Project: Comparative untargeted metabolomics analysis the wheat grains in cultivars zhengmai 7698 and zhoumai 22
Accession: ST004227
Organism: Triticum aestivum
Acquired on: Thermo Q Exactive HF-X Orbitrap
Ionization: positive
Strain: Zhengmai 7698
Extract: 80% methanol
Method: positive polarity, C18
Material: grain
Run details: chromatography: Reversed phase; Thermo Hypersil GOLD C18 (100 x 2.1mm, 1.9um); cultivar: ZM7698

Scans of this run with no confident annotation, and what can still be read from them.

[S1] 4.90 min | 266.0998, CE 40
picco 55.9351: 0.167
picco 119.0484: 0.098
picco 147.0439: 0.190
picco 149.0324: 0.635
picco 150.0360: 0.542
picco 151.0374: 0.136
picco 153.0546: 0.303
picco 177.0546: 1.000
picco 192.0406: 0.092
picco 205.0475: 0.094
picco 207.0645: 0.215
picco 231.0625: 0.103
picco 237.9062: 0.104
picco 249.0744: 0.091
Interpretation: Formula: undetermined. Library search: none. The spectrum may be mixed.

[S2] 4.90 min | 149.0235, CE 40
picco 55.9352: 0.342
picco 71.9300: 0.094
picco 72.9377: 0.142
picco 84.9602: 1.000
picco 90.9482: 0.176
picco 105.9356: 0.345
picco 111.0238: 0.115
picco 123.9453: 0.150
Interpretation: Reads as inorganic or metal-containing ion. (p = 0.65) The spectrum may be mixed.

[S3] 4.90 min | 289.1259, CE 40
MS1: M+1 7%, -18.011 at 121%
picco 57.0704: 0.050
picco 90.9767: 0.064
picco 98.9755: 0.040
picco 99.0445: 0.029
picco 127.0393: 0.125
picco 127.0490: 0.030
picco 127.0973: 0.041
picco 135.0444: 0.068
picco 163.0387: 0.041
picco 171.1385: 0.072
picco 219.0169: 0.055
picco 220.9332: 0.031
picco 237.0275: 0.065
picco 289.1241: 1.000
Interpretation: Low-mass fragments fit 99.0445 C5H7O2+, 57.0704 C4H9+. Formula: undetermined. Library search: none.

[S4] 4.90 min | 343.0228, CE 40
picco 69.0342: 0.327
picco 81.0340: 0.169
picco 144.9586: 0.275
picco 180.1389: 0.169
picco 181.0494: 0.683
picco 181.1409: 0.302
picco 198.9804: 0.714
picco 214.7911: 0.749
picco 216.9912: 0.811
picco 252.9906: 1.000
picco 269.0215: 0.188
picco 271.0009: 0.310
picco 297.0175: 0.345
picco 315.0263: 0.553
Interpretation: Neutral losses: CH2O2 to 297.0175. Low-mass fragments fit 81.0340 C5H5O+, 69.0342 C4H5O+. Formula: undetermined. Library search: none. The spectrum may be mixed.

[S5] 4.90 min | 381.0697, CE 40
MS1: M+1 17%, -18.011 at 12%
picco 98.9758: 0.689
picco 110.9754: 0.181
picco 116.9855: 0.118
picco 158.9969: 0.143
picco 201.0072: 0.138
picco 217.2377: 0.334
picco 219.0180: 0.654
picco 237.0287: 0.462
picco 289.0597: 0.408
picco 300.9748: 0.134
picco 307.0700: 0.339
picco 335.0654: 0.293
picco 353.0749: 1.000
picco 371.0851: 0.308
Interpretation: Neutral losses: CO to 353.0749, CH2O2 to 335.0654, C2H2O3 to 307.0700, C6H10O5 to 219.0180. Formula: undetermined. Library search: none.

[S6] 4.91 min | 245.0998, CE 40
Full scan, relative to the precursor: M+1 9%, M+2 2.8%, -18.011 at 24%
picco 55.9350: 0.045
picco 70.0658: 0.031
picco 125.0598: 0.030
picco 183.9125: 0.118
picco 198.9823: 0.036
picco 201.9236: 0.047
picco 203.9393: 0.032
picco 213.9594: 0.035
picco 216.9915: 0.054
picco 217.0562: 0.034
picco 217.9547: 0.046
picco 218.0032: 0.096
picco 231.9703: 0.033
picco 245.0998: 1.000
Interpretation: Low-mass fragments fit 70.0658 C4H8N+. Often a marker: 70.0658 (proline immonium); isomers are possible. Formula: undetermined. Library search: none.

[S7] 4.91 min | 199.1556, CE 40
picco 69.0342: 0.201 C4H5O+
picco 74.0971: 0.100 C4H12N+
picco 95.0496: 0.202 C6H7O+
picco 98.0605: 0.122 C5H8NO+
picco 114.1029: 0.101 C5H12N3+ (loss of C4H7NO)
picco 115.0869: 0.104 C5H11N2O+ (loss of C4H8N2)
picco 123.0443: 0.160
picco 125.0235: 0.094
picco 139.1230: 0.194 C8H15N2+ (loss of CH4N2O)
picco 140.0467: 1.000
picco 140.1070: 0.414 C8H14NO+ (loss of CH5N3)
picco 155.0703: 0.260
picco 182.1290: 0.241 C9H16N3O+ (loss of NH3)
picco 199.1561: 0.553 C9H19N4O+ (precursor)
Interpretation: Likely formula C9H18N4O ([M+H]+, ion C9H19N4O+). (p = 0.81) The spectrum may be mixed.
Chance of each structure for C9H18N4O [M+H]+: 10% N=C(N)NCCCCNC(=O)C1CC1 (in silico); 4% CC=CC(=O)NCCCCNC(=N)N (in silico); 86% none of these

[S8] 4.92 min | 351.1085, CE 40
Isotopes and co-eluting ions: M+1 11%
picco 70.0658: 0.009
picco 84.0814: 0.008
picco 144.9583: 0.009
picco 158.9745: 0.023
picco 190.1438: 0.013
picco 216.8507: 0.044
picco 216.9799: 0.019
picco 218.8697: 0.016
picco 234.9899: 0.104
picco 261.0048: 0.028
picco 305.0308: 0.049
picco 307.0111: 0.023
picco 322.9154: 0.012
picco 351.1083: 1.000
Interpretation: Low-mass fragments fit 84.0814 C5H10N+, 70.0658 C4H8N+. Formula: undetermined. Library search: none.

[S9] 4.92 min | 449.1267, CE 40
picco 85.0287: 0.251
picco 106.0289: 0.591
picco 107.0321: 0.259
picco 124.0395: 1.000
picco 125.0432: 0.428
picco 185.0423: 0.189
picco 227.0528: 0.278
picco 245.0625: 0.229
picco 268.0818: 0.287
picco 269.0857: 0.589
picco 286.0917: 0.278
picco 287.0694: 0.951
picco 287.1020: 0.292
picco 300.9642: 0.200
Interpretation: Best ion formula, uncertain: C16H26NaO13+. Another ion of the same compound would help confirm this. The spectrum may be mixed.

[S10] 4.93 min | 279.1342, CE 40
picco 70.0658: 0.378 C4H8N+
picco 84.0449: 0.256 C4H6NO+
picco 84.9599: 0.168
picco 91.0547: 0.195 C7H7+
picco 104.0531: 0.260
picco 116.0709: 0.869 C5H10NO2+
picco 119.0492: 0.142 C8H7O+
picco 133.0321: 0.223
picco 136.0759: 1.000 C8H10NO+
picco 149.0233: 0.936 C8H5O3+
picco 150.0583: 0.399
picco 249.0325: 0.110
picco 261.1224: 0.108
picco 279.1331: 0.834 C14H19N2O4+ (precursor)
Interpretation: [M+H]+ of C14H18N2O4; probably tyrosyl-proline, NC(Cc1ccc(O)cc1)C(=O)N1CCCC1C(=O)O or a near isomer. Likely class: Carboxylic acids and derivatives. (p = 0.72) The spectrum may be mixed.
Chance of each structure for C14H18N2O4 [M+H]+: 72% tyrosyl-proline, NC(Cc1ccc(O)cc1)C(=O)N1CCCC1C(=O)O; 28% none of these

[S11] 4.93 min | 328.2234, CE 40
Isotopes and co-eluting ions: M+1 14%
picco 70.0658: 0.242 C4H8N+
picco 96.0812: 0.057 C6H10N+
picco 98.0968: 0.078 C6H12N+
picco 124.0758: 0.112 C7H10NO+
picco 142.0862: 0.121 C7H12NO2+
picco 168.0902: 0.042 C8H12N2O2+•
picco 195.1492: 0.068 C11H19N2O+
picco 215.0587: 0.068
picco 215.0852: 0.051
picco 223.1434: 0.064
picco 229.1545: 0.049 C11H21N2O3+ (loss of C5H9NO)
picco 241.1550: 0.052 C12H21N2O3+ (loss of C4H9NO)
picco 269.1487: 0.094
picco 328.2236: 1.000 C16H30N3O4+ (precursor)
Interpretation: Best ion formula, uncertain: C16H30N3O4+. The call may need more than this one scan. (p = 0.73).
Chance of each structure for C16H29N3O4 [M+H]+: 6% Ile-Val-Pro, CCC(C)C(N)C(=O)NC(C(=O)N1CCCC1C(=O)O)C(C)C; 5% Val-Ile-Pro, CCC(C)C(NC(=O)C(N)C(C)C)C(=O)N1CCCC1C(=O)O; 4% Leu-Val-Pro, CC(C)CC(N)C(=O)NC(C(=O)N1CCCC1C(=O)O)C(C)C; 85% none of these

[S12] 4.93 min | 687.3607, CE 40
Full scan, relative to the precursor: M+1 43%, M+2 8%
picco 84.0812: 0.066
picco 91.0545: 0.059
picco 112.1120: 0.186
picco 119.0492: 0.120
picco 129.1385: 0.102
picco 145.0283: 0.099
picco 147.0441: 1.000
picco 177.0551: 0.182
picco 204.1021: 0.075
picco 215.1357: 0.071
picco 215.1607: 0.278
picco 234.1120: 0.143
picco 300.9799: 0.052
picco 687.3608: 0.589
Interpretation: Low-mass fragments fit 129.1385 C7H17N2+, 112.1120 C7H14N+, 91.0545 C7H7+, 84.0812 C5H10N+. Formula: undetermined. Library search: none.

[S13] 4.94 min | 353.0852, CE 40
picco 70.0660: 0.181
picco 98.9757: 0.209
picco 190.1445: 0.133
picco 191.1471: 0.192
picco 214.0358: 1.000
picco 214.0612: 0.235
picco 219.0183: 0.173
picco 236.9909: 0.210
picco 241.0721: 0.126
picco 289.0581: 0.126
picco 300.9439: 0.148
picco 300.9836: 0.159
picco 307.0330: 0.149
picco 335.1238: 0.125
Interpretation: Low-mass fragments fit 70.0660 C4H8N+. Often a marker: 70.0660 (proline immonium); isomers are possible. Tentative formulas, best first: C15H14N4NaO5+, score 0.12; C10H18N4O8P+, score 0.11. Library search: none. The spectrum may be mixed.

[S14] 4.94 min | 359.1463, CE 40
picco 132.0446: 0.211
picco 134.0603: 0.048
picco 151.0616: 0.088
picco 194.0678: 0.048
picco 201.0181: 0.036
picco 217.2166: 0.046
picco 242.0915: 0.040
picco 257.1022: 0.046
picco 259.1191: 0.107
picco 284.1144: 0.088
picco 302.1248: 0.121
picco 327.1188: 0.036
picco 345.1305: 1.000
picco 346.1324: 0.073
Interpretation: Formula: undetermined. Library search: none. The spectrum may be mixed.

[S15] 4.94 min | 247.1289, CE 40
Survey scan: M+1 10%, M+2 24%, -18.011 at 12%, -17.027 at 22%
picco 55.0549: 0.086 C4H7+
picco 72.0814: 1.000 C4H10N+
picco 84.0449: 0.719 C4H6NO+
picco 84.9600: 0.129
picco 100.0760: 0.425 C5H10NO+
picco 100.1123: 0.068 C6H14N+
picco 118.0864: 0.868 C5H12NO2+
picco 130.0499: 0.183 C5H8NO3+
picco 184.0969: 0.296 C9H14NO3+ (loss of CH5NO2)
picco 214.1771: 0.377
picco 215.0904: 0.061
picco 230.1023: 0.230 C10H16NO5+ (loss of NH3)
picco 233.0334: 0.090
picco 247.1255: 0.210
Interpretation: [M+H]+ of C10H18N2O5; best candidate, uncertain: gamma-glutamylvaline, CC(C)C(NC(=O)CCC(N)C(=O)O)C(=O)O. Likely class: Carboxylic acids and derivatives. (p = 0.67).
Chance of each structure for C10H18N2O5 [M+H]+: 67% gamma-glutamylvaline, CC(C)C(NC(=O)CCC(N)C(=O)O)C(=O)O; 4% 2-amino-5-[[(1S)-1-carboxybutyl]amino]-5-oxopentanoic acid, CCCC(NC(=O)CCC(N)C(=O)O)C(=O)O; 29% none of these

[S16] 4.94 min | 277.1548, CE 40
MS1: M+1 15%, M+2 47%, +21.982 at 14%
picco 70.0659: 0.118 C4H8N+
picco 72.9377: 0.035
picco 82.0653: 0.039 C5H8N+
picco 84.0813: 0.185 C5H10N+
picco 114.0914: 0.067 C6H12NO+
picco 130.0860: 0.035 C6H12NO2+
picco 137.0598: 0.052 C8H9O2+
picco 208.8836: 0.041
picco 212.1280: 0.054 C11H18NO3+ (loss of C4H3N)
picco 234.9904: 0.056
picco 245.0901: 0.055
picco 259.1405: 0.207
picco 259.1665: 0.060
picco 277.1544: 1.000 C15H21N2O3+ (precursor)
Interpretation: Best ion formula, uncertain: C15H21N2O3+. This scan alone may not settle the call. (p = 0.70)

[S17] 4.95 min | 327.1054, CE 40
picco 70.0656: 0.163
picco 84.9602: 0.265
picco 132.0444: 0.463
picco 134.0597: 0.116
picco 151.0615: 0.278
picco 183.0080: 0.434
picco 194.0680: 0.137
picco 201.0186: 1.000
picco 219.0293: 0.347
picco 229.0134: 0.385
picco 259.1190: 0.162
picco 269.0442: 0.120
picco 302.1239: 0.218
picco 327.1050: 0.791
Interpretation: Low-mass fragments fit 70.0656 C4H8N+. Often a marker: 70.0656 (proline immonium); isomers are possible. Formula: undetermined. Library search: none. The spectrum may be mixed.

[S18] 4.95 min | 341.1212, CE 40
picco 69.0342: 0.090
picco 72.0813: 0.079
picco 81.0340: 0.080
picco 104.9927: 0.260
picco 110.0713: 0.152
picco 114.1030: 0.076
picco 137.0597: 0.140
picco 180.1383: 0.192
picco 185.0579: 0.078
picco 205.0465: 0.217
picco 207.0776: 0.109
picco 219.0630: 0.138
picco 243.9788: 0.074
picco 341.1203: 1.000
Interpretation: Low-mass fragments fit 110.0713 C5H8N3+, 81.0340 C5H5O+, 72.0813 C4H10N+, 69.0342 C4H5O+. Often a marker: 110.0713 (histidine immonium); isomers are possible. Formula: undetermined. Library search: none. The spectrum may be mixed.

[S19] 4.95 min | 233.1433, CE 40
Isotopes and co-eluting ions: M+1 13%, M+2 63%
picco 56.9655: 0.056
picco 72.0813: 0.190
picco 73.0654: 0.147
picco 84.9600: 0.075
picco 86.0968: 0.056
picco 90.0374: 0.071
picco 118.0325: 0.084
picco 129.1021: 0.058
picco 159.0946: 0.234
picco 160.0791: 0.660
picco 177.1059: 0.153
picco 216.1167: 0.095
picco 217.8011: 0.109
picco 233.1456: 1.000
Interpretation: Neutral losses: NH3 to 216.1167. Low-mass fragments fit 86.0968 C5H12N+, 73.0654 C4H9O+, 72.0813 C4H10N+. Tentative formulas, best first: C9H21N4OS+, score 0.34. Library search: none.

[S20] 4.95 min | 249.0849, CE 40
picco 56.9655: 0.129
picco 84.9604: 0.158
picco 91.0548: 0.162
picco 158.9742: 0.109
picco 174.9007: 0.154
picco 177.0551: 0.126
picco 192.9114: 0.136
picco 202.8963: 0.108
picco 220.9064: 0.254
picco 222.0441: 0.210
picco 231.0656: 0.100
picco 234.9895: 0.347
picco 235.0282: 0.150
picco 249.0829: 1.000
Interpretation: The ion is C10H14N2NaO4+. Another ion of the same compound would help confirm this. The spectrum may be mixed.

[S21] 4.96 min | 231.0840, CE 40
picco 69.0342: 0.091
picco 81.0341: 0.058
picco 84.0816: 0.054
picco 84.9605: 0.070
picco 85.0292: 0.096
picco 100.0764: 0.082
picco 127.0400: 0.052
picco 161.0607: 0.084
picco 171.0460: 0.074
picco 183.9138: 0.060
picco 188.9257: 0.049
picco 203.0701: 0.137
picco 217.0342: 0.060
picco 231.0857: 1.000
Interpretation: Low-mass fragments fit 100.0764 C5H10NO+, 81.0341 C5H5O+, 69.0342 C4H5O+. Formula: undetermined. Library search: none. The spectrum may be mixed.

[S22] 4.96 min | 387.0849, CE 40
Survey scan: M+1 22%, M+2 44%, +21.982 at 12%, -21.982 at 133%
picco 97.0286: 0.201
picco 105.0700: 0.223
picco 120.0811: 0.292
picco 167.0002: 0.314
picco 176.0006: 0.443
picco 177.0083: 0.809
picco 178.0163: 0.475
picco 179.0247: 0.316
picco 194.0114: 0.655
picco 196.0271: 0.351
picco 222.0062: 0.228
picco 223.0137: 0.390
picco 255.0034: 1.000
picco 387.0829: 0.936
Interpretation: Low-mass fragments fit 120.0811 C8H10N+, 105.0700 C8H9+, 97.0286 C5H5O2+. Often a marker: 120.0811 (phenylalanine immonium); isomers are possible. Formula: undetermined. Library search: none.

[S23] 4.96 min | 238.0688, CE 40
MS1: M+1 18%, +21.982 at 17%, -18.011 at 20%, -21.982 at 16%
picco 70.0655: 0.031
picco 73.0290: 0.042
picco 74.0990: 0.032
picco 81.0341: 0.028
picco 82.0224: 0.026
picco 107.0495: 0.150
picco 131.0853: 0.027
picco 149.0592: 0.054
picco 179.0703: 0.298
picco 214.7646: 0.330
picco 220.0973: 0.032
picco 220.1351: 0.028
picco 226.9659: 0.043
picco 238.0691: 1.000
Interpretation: Low-mass fragments fit 107.0495 C7H7O+, 81.0341 C5H5O+, 73.0290 C3H5O2+, 70.0655 C4H8N+. Formula: undetermined. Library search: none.

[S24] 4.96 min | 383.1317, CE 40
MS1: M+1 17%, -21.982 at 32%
picco 70.0658: 0.042 C4H8N+
picco 136.0621: 0.096 C5H6N5+
picco 148.0618: 0.027
picco 151.0385: 0.025 C8H7O3+
picco 162.0775: 0.156 C7H8N5+
picco 188.0562: 0.081
picco 192.0521: 0.095 C7H6N5O2+
picco 203.0532: 0.038
picco 206.0673: 0.028
picco 215.8461: 0.183
picco 234.0621: 0.077
picco 252.0728: 0.570 C9H10N5O4+
picco 300.9641: 0.045
picco 383.1323: 1.000 C14H19N6O7+ (precursor)
Interpretation: Best ion formula, uncertain: C14H19N6O7+. (p = 0.58)

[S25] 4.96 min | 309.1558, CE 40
picco 58.0659: 0.164 C3H8N+
picco 70.0658: 0.352 C4H8N+
picco 86.0969: 0.279 C5H12N+
picco 99.0795: 0.163
picco 120.0813: 0.237 C8H10N+
picco 145.0285: 0.175 C9H5O2+
picco 147.1241: 0.567 C5H15N4O+
picco 163.0392: 0.658 C9H7O3+
picco 177.0554: 0.207 C10H9O3+
picco 193.0839: 0.144
picco 208.8842: 0.141
picco 264.1472: 0.368
picco 292.1186: 0.159
picco 309.1550: 1.000 C14H21N4O4+ (precursor)
Interpretation: Best ion formula, uncertain: C14H21N4O4+. Another ion of the same compound would help confirm this. (p = 0.66) The spectrum may be mixed.

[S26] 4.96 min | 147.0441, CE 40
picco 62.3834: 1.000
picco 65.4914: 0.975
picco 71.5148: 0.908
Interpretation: Best ion formula, uncertain: C9H7O2+. Possibly formed in the source. Much of the strong signal is not assigned to this ion. The spectrum may be mixed.

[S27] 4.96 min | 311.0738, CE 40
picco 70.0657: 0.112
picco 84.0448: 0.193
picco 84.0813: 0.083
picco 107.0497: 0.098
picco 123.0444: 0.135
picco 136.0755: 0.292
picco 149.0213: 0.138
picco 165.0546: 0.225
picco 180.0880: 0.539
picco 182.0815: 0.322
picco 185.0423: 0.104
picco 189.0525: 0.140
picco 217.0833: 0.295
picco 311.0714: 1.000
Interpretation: Low-mass fragments fit 123.0444 C7H7O2+, 107.0497 C7H7O+, 84.0813 C5H10N+, 84.0448 C4H6NO+, 70.0657 C4H8N+. Often a marker: 84.0813 (lysine or pipecolate immonium), 84.0448 (glutamate or glutamine fragment), 70.0657 (proline immonium); isomers are possible. Formula: undetermined. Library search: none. The spectrum may be mixed.

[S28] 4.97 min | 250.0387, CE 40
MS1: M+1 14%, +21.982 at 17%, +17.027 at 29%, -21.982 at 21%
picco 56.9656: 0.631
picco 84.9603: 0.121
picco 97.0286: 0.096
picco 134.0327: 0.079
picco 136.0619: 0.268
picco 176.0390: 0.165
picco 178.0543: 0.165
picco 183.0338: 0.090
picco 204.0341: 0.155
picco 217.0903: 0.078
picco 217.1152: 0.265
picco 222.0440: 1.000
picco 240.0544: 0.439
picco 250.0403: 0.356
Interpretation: Probably not a sample metabolite as such: calcium adduct ion, CaC10H12NO4+. (p = 0.60)

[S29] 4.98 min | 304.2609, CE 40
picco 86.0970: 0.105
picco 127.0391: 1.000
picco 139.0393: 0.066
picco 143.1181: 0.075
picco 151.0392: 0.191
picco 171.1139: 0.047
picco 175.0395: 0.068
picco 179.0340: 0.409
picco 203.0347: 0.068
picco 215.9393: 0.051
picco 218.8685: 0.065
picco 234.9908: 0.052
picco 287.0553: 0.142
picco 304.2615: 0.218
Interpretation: The ion is C18H35NNaO+. Another ion of the same compound would help confirm this. The spectrum may be mixed.
